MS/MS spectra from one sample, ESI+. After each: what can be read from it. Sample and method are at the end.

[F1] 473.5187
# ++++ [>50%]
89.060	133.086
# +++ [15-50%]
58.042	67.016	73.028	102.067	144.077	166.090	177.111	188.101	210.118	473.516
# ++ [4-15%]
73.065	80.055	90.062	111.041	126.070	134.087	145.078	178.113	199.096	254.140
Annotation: No confident match or formula. RT = 761 s

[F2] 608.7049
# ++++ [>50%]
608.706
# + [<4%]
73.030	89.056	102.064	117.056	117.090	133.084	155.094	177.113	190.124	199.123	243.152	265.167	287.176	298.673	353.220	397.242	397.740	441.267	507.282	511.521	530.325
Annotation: Unassigned. RT = 768 s

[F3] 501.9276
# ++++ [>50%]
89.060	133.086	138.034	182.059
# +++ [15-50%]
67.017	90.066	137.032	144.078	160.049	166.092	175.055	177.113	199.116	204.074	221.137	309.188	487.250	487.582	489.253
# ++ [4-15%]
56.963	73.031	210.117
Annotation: No annotation. RT = 727 s

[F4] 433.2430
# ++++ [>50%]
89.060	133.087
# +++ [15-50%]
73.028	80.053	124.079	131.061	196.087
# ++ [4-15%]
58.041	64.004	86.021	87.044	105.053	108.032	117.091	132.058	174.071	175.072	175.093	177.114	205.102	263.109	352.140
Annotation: No annotation. RT = 750 s

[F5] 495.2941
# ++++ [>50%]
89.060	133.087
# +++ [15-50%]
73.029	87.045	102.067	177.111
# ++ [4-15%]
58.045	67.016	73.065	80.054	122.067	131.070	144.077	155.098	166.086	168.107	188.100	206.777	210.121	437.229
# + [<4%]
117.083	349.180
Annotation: Unassigned. RT = 770 s

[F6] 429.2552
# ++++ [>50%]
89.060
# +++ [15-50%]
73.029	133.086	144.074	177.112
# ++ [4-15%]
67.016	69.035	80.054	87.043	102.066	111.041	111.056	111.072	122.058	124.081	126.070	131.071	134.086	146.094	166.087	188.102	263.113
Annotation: No confident match or formula. RT = 749 s

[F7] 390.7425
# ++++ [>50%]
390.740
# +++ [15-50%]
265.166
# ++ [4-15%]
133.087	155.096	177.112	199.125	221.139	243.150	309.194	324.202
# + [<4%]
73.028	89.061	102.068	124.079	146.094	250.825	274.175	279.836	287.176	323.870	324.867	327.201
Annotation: No annotation. RT = 738 s

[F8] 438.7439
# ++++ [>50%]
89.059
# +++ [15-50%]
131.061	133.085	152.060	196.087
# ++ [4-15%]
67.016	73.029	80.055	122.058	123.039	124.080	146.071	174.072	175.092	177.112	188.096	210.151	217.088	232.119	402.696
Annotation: Unassigned. RT = 750 s

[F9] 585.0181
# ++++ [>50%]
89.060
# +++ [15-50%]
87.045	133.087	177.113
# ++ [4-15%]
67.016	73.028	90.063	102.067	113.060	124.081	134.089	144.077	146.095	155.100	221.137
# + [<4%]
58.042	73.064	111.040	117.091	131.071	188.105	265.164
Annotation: No annotation. RT = 753 s

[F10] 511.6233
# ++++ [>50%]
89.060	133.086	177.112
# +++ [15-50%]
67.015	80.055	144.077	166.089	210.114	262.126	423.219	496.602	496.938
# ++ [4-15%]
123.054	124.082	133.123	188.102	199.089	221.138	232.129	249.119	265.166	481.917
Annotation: Not annotated. RT = 729 s

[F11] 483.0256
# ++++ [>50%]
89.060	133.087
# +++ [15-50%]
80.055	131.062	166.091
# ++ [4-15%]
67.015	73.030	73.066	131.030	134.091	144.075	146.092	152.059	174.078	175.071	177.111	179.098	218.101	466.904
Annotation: No annotation. RT = 764 s

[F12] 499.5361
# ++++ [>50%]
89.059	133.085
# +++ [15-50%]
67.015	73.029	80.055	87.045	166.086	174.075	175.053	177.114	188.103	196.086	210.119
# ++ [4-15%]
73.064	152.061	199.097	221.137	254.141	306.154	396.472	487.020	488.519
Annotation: Not annotated. RT = 769 s

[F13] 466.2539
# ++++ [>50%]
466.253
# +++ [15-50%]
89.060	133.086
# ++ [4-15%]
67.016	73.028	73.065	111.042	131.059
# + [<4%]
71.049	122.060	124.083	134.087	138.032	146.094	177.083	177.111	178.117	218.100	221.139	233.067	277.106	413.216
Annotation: No confident match or formula. RT = 758 s

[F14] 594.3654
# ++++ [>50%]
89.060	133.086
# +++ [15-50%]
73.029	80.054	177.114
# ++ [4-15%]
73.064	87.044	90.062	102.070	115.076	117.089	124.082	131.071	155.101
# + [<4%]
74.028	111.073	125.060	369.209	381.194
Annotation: Tentative composition C25H56NO14+. Confidence 0.51. RT = 765 s.
Structure candidates for C25H52O14 [M+NH4]+, most likely first: OCCOCCOCCOCCOCCOCCOCOCCOCCOCCOCCOCCOCCO (in silico): 0.11; not listed: 0.89
Assigned peaks: m/z 133.086 C6H13O3+; m/z 131.071 C6H11O3+; m/z 117.089 C6H13O2+; m/z 115.076 C6H11O2+; m/z 89.060 C4H9O2+; m/z 87.044 C4H7O2+; m/z 73.064 C4H9O+; m/z 73.029 C3H5O2+

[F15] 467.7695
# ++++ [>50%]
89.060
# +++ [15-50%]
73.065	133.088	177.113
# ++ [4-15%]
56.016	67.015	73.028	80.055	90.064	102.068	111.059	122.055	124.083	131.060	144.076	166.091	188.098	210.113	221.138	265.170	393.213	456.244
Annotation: No confident match or formula. RT = 760 s

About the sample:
Source: Mus musculus
Instrument: 6545 Q-TOF LC/MS
Study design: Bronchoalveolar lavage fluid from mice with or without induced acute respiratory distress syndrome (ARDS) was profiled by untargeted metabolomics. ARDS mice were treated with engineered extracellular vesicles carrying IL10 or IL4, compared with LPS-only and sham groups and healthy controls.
Material: bronchoalveolar lavage fluid
Health: ARDS model
Extract: chloroform-methanol-water (1:3:1)
Treatment: LPS ARDS plus IL4 engineered EVs
Latitude and longitude as deposited: 40.00 N, 83.02 W
Data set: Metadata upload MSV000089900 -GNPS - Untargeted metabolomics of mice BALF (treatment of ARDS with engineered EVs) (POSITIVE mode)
